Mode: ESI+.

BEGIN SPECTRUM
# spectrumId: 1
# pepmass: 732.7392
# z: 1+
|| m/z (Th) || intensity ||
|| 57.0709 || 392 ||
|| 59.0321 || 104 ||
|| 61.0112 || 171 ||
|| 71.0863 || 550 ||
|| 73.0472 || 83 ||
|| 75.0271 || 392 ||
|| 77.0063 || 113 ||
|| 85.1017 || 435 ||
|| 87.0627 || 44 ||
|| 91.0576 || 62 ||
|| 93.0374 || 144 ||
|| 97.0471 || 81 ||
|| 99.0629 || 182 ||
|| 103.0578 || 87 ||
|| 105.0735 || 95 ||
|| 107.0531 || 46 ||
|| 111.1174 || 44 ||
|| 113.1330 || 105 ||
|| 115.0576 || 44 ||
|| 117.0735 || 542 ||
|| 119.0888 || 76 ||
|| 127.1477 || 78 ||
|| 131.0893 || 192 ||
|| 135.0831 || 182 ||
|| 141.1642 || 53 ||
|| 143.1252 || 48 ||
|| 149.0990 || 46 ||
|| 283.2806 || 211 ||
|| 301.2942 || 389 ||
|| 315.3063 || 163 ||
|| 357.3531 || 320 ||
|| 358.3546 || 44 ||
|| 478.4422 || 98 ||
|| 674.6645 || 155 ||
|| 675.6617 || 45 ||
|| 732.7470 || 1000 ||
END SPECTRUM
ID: Fragments with one fitting formula: 141.1642 C10H21+, 113.1330 C8H17+, 111.1174 C8H15+, 85.1017 C6H13+, 71.0863 C5H11+. Tentative formulas, best first: C49H98NS+ 0.14. Retention 1001 s. CE 30.

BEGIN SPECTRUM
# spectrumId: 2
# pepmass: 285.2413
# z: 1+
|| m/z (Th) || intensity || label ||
|| 55.0552 || 36 ||  ||
|| 57.0709 || 135 || C4H9+ ||
|| 67.0552 || 55 || C5H7+ ||
|| 69.0707 || 163 || C5H9+ ||
|| 71.0863 || 89 || C5H11+ ||
|| 76.0401 || 26 ||  ||
|| 81.0707 || 165 || C6H9+ ||
|| 83.0861 || 158 || C6H11+ ||
|| 85.1015 || 50 || C6H13+ ||
|| 88.0763 || 26 ||  ||
|| 93.0708 || 26 ||  ||
|| 95.0862 || 260 || C7H11+ ||
|| 97.1017 || 147 || C7H13+ ||
|| 99.0808 || 31 ||  ||
|| 109.1012 || 191 || C8H13+ ||
|| 111.1175 || 72 || C8H15+ ||
|| 113.0968 || 47 || C7H13O+ ||
|| 119.0865 || 33 ||  ||
|| 121.1007 || 56 || C9H13+ ||
|| 123.1164 || 111 || C9H15+ ||
|| 127.1126 || 35 ||  ||
|| 133.1008 || 87 || C10H13+ ||
|| 135.1174 || 64 || C10H15+ ||
|| 137.1331 || 62 || C10H17+ ||
|| 147.1161 || 37 ||  ||
|| 151.1490 || 37 ||  ||
|| 155.1427 || 32 ||  ||
|| 161.1336 || 46 ||  ||
|| 207.2118 || 30 ||  ||
|| 217.1937 || 71 ||  ||
|| 225.2210 || 1000 ||  ||
|| 226.2242 || 67 ||  ||
|| 231.2113 || 26 ||  ||
|| 235.2070 || 33 ||  ||
|| 253.2173 || 78 || C16H29O2+ (loss of CH4O) ||
|| 256.8836 || 29 ||  ||
END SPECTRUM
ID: C17H33O3+; most likely C17H32O3 as [M+H]+. No structure assigned. Retention 1001 s. CE 30.

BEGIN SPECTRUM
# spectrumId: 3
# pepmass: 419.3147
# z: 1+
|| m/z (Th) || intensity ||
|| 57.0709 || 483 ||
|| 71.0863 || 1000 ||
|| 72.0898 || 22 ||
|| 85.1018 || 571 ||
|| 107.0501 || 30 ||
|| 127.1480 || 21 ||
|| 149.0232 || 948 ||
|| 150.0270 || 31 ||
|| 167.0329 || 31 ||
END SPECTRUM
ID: Fragments with one fitting formula: 85.1018 C6H13+, 71.0863 C5H11+. Retention 1001 s. CE 30.

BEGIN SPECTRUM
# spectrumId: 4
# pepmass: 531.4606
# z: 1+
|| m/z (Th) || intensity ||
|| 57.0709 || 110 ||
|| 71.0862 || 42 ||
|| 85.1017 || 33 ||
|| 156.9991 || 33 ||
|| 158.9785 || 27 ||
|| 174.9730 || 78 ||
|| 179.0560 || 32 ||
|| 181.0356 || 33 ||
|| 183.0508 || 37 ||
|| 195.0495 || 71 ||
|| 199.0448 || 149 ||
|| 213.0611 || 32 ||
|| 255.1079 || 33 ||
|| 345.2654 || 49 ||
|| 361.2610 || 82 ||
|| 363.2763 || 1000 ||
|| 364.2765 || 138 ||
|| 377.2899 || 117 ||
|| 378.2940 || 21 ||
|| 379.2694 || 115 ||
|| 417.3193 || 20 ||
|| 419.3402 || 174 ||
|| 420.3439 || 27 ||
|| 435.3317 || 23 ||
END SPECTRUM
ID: Tentative formulas, best first: C31H63O6+ 0.66. If right, neutral C31H62O6, [M+H]+. If C31H63O6+: main product ions: 377.2899 C20H41O6+, 363.2763 C19H39O6+, 361.2610 C19H37O6+, 345.2654 C19H37O5+, 71.0862 C5H11+, 57.0709 C4H9+. Retention 1001 s. CE 30.

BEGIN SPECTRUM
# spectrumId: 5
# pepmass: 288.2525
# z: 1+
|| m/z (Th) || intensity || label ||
|| 55.0552 || 64 || C4H7+ ||
|| 57.0709 || 310 || C4H9+ ||
|| 61.0112 || 58 ||  ||
|| 67.0552 || 62 || C5H7+ ||
|| 69.0707 || 287 || C5H9+ ||
|| 71.0863 || 176 || C5H11+ ||
|| 75.0271 || 79 ||  ||
|| 81.0706 || 155 || C6H9+ ||
|| 83.0861 || 172 || C6H11+ ||
|| 85.1018 || 118 || C6H13+ ||
|| 93.0376 || 85 ||  ||
|| 95.0861 || 155 || C7H11+ ||
|| 97.1017 || 202 || C7H13+ ||
|| 107.0500 || 135 || C7H7O+ ||
|| 109.1012 || 161 || C8H13+ ||
|| 111.1174 || 188 || C8H15+ ||
|| 119.0863 || 528 || C9H11+ ||
|| 121.1011 || 119 || C9H13+ ||
|| 123.1180 || 118 || C9H15+ ||
|| 125.1325 || 75 || C9H17+ ||
|| 133.1011 || 63 || C10H13+ ||
|| 135.0801 || 150 || C9H11O+ ||
|| 139.1113 || 118 || C9H15O+ ||
|| 147.1178 || 54 || C11H15+ ||
|| 151.1473 || 60 ||  ||
|| 157.1058 || 68 ||  ||
|| 175.1139 || 72 ||  ||
|| 208.8825 || 62 ||  ||
|| 217.1949 || 128 ||  ||
|| 225.2210 || 1000 ||  ||
|| 226.2250 || 78 ||  ||
|| 226.8945 || 73 ||  ||
|| 227.1997 || 214 ||  ||
|| 235.2070 || 81 || C16H27O+ (loss of 2 H2O + NH3) ||
|| 236.8786 || 101 ||  ||
|| 253.2171 || 287 || C16H29O2+ (loss of H2O + NH3) ||
END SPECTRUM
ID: C16H34NO3+; most likely C16H30O3 as [M+NH4]+. No structure assigned. Retention 1001 s. CE 30.

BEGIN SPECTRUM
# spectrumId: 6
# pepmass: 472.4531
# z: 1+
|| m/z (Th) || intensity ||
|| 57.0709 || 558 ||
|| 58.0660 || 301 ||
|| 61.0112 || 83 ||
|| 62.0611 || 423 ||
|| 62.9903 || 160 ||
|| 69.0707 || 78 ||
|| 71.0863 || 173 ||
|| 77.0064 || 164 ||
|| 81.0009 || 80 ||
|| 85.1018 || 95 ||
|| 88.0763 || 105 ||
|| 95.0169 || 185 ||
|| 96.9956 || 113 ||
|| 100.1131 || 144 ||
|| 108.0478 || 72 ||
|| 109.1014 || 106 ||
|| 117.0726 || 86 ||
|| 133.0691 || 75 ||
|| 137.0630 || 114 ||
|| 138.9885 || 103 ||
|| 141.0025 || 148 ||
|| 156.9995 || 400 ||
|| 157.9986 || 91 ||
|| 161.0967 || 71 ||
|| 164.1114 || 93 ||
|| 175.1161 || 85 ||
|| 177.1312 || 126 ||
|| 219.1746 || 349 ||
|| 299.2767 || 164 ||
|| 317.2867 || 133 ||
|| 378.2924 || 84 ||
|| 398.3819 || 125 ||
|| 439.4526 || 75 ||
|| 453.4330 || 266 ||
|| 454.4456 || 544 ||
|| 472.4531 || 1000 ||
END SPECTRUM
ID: Neutral losses: H2O to 454.4456. Fragments with one fitting formula: 109.1014 C8H13+, 88.0763 C4H10NO+, 85.1018 C6H13+, 71.0863 C5H11+, 69.0707 C5H9+. Retention 1002 s. CE 30.

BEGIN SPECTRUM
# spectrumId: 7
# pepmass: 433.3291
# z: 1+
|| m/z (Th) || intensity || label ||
|| 57.0710 || 535 || C4H9+ ||
|| 69.0707 || 29 ||  ||
|| 71.0864 || 934 || C5H11+ ||
|| 72.0899 || 36 ||  ||
|| 81.0707 || 28 ||  ||
|| 83.0862 || 37 ||  ||
|| 85.1018 || 596 || C6H13+ ||
|| 86.1046 || 30 ||  ||
|| 89.0605 || 30 ||  ||
|| 95.0854 || 40 ||  ||
|| 97.1017 || 27 ||  ||
|| 98.9845 || 31 ||  ||
|| 99.1173 || 32 ||  ||
|| 109.1014 || 39 ||  ||
|| 122.9937 || 36 ||  ||
|| 123.1167 || 32 ||  ||
|| 138.9884 || 212 ||  ||
|| 141.0039 || 204 ||  ||
|| 149.0232 || 770 || C8H5O3+ ||
|| 150.0273 || 43 ||  ||
|| 154.9833 || 39 ||  ||
|| 156.9993 || 1000 ||  ||
|| 157.9986 || 49 ||  ||
|| 171.0137 || 164 ||  ||
|| 172.9930 || 172 ||  ||
|| 179.0562 || 25 ||  ||
|| 193.0704 || 35 ||  ||
|| 197.0676 || 34 ||  ||
|| 209.0658 || 40 ||  ||
|| 237.0793 || 36 ||  ||
|| 299.2767 || 47 ||  ||
|| 375.2749 || 35 ||  ||
|| 377.2891 || 208 ||  ||
|| 393.2882 || 85 ||  ||
|| 394.2885 || 25 ||  ||
|| 414.3840 || 32 ||  ||
END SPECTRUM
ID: Best ion formula, uncertain: C27H45O4+. Retention 1002 s. CE 30.

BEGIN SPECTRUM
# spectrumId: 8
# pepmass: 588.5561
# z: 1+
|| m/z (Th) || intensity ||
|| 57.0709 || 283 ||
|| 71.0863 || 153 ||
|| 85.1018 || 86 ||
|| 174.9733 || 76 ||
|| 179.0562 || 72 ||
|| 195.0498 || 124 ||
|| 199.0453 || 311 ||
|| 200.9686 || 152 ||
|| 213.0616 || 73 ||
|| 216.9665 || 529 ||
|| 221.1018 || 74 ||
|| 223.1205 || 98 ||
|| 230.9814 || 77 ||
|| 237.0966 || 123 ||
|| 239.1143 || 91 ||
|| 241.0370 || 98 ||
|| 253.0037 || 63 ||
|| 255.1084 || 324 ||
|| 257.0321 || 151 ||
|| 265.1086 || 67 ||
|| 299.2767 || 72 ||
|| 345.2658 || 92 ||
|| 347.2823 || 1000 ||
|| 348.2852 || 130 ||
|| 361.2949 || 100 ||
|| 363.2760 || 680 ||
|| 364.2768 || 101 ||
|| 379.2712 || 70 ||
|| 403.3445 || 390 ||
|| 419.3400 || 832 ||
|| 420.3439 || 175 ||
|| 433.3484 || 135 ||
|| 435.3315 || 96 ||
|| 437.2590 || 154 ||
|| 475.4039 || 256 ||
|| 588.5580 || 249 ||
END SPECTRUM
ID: Fragments with one fitting formula: 85.1018 C6H13+, 71.0863 C5H11+. Retention 1002 s. CE 30.

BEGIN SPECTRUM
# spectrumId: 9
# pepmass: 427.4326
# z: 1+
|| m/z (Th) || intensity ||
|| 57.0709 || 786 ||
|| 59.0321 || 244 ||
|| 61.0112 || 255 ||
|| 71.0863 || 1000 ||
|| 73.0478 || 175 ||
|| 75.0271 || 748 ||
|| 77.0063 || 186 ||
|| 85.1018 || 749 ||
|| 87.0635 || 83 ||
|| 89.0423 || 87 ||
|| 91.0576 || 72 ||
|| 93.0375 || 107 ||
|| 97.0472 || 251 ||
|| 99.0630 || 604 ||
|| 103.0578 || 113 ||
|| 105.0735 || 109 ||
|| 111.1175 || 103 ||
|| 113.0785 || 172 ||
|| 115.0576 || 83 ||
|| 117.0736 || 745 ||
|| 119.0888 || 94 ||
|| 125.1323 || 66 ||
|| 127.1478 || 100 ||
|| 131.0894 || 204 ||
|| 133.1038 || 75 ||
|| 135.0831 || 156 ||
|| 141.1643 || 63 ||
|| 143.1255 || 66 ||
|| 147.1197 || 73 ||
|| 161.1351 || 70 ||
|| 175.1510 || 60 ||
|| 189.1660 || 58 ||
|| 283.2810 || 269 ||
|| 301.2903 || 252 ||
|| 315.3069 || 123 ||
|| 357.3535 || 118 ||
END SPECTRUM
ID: Fragments with one fitting formula: 141.1643 C10H21+, 111.1175 C8H15+, 85.1018 C6H13+, 71.0863 C5H11+. Retention 1003 s. CE 30.

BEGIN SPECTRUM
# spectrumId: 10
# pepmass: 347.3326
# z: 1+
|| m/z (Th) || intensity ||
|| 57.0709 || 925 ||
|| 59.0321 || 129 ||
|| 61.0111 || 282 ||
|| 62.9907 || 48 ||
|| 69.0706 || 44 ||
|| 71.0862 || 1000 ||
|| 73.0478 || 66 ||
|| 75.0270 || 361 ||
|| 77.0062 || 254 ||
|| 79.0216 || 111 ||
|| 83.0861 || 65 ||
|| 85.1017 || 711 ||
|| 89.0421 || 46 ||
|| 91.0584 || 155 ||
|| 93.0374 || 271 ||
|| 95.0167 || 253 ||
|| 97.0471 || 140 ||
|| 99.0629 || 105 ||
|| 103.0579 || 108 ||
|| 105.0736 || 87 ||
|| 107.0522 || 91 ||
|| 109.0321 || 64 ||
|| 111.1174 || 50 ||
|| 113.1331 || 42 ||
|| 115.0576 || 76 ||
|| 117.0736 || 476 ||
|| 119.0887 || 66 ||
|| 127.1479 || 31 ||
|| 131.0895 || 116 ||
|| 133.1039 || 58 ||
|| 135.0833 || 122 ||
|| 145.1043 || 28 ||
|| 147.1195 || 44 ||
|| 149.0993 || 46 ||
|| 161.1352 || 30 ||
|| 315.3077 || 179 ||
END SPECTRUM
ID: Neutral losses: CH4O to 315.3077. Fragments with one fitting formula: 111.1174 C8H15+, 85.1017 C6H13+, 83.0861 C6H11+, 71.0862 C5H11+. Retention 1003 s. CE 30.

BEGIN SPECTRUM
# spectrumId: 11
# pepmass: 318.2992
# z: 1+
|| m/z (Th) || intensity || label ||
|| 57.0710 || 1000 || C4H9+ ||
|| 58.0740 || 188 ||  ||
|| 59.0321 || 80 ||  ||
|| 61.0112 || 140 ||  ||
|| 62.0109 || 75 ||  ||
|| 63.0080 || 249 || CH3O3+ ||
|| 67.0552 || 69 || C5H7+ ||
|| 69.0708 || 277 || C5H9+ ||
|| 71.0864 || 937 || C5H11+ ||
|| 72.0899 || 205 ||  ||
|| 75.0271 || 98 ||  ||
|| 76.0262 || 69 ||  ||
|| 77.0238 || 213 || C2H5O3+ ||
|| 79.0031 || 139 ||  ||
|| 81.0708 || 168 || C6H9+ ||
|| 83.0863 || 215 || C6H11+ ||
|| 85.1018 || 534 || C6H13+ ||
|| 86.1054 || 181 ||  ||
|| 93.0545 || 175 || C3H9O3+ ||
|| 95.0863 || 251 || C7H11+ ||
|| 97.1018 || 205 || C7H13+ ||
|| 99.0444 || 117 || C5H7O2+ ||
|| 101.0593 || 72 || C5H9O2+ ||
|| 105.0543 || 67 || C4H9O3+ ||
|| 107.0702 || 71 || C4H11O3+ ||
|| 109.1015 || 149 || C8H13+ ||
|| 111.1177 || 69 || C8H15+ ||
|| 115.0753 || 64 || C6H11O2+ ||
|| 117.0738 || 85 ||  ||
|| 119.0704 || 219 || C5H11O3+ ||
|| 121.1011 || 60 || C9H13+ ||
|| 123.1167 || 84 || C9H15+ ||
|| 137.0812 || 59 ||  ||
|| 219.1751 || 152 ||  ||
|| 273.1132 || 65 ||  ||
|| 318.3022 || 96 || precursor ||
END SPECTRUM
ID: C18H40NO3+; most likely C18H36O3 as [M+NH4]+. No structure assigned. Retention 1003 s. CE 30.

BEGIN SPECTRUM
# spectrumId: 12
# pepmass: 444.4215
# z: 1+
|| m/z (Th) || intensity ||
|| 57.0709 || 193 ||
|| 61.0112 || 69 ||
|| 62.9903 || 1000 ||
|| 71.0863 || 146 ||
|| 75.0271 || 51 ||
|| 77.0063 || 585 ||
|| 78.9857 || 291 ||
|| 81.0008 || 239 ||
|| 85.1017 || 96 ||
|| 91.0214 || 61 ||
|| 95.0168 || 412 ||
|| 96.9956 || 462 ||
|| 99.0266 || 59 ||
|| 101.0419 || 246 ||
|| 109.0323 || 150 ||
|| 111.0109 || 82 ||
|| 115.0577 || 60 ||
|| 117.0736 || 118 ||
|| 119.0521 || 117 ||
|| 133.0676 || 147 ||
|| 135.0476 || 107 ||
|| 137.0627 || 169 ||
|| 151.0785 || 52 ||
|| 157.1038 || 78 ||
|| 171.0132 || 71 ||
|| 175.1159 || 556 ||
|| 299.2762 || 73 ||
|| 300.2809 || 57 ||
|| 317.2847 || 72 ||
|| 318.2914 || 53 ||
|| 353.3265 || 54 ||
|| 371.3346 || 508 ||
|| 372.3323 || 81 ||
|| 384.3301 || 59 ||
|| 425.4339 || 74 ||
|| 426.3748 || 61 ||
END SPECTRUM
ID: Fragments with one fitting formula: 85.1017 C6H13+, 71.0863 C5H11+. Retention 1003 s. CE 30.

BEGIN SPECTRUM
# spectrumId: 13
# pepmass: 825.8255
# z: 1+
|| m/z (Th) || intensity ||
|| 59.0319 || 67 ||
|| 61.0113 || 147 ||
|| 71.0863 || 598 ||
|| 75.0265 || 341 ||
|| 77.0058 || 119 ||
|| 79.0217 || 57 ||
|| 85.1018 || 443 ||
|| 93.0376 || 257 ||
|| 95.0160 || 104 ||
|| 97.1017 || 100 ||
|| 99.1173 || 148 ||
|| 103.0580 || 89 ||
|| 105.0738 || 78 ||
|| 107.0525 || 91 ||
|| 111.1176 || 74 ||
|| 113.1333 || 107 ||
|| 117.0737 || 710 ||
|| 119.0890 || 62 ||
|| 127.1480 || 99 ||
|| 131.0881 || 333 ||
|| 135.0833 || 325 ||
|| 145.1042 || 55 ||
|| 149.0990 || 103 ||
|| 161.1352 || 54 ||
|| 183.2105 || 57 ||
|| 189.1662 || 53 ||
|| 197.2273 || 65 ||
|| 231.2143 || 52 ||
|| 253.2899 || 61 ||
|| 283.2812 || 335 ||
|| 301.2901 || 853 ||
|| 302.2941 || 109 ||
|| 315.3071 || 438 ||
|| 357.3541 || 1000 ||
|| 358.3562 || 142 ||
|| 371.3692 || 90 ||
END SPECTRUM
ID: Fragments with one fitting formula: 127.1480 C9H19+, 113.1333 C8H17+, 111.1176 C8H15+, 99.1173 C7H15+, 97.1017 C7H13+, 85.1018 C6H13+, 71.0863 C5H11+. Retention 1003 s. CE 30.

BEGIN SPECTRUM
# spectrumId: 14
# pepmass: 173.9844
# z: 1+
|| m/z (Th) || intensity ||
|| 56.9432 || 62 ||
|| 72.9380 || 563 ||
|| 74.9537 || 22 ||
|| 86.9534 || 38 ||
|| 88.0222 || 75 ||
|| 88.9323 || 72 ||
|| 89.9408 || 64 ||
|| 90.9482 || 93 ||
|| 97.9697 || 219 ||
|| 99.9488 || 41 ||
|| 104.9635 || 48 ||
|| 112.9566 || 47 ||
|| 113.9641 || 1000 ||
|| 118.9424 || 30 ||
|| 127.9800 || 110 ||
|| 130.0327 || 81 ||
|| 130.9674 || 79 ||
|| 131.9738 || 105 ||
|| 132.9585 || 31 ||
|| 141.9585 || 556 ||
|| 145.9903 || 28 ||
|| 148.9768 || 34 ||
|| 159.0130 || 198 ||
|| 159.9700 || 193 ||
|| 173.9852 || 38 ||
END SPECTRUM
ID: Likely inorganic or metal-containing ion. Retention 1004 s. CE 30.

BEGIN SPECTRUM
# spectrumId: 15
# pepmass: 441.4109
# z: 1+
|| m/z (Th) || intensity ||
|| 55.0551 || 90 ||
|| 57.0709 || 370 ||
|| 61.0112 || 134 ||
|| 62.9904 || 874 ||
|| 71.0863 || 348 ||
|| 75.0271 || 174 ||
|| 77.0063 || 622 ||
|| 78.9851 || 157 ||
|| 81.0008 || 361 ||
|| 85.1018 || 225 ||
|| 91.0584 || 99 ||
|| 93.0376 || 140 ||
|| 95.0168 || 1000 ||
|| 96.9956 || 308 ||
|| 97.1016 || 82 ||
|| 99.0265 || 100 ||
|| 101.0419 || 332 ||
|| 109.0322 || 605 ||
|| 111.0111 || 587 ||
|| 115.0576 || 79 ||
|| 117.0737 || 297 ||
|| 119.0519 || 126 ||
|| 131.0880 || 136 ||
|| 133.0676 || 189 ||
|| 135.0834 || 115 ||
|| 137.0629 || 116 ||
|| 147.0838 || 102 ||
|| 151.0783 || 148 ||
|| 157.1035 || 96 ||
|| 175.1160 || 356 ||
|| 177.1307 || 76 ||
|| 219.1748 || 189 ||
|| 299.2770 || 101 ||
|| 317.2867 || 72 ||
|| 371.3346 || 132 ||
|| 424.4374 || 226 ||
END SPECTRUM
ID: Best ion formula, uncertain: C27H54NO3+. The selected precursor is its M+1 isotope peak. Retention 1004 s. CE 30.

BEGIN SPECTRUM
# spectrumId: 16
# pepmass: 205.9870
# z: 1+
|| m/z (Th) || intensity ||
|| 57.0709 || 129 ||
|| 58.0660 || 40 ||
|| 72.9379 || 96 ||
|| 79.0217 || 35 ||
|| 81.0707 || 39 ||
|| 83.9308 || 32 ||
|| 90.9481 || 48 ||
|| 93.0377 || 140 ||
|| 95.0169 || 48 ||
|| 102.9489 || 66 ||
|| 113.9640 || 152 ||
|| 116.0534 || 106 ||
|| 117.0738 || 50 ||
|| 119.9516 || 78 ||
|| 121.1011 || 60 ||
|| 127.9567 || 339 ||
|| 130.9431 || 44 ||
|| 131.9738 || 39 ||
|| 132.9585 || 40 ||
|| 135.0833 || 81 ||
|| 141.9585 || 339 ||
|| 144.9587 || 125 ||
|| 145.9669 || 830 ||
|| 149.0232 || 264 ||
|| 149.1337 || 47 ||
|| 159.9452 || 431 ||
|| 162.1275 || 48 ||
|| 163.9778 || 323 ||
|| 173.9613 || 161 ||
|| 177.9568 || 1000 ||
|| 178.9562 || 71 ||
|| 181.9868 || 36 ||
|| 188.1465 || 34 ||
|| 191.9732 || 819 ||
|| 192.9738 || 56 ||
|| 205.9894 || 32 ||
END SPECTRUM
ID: Likely inorganic or metal-containing ion. Retention 1004 s. CE 30.

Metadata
Organism or sample type: Homo sapiens
Acquired on: Agilent 6545 QTOF
Genotype: control (empty vector)
Extract: 80% methanol
Strain: MDA-MB-231
Material: breast cancer cells
Sample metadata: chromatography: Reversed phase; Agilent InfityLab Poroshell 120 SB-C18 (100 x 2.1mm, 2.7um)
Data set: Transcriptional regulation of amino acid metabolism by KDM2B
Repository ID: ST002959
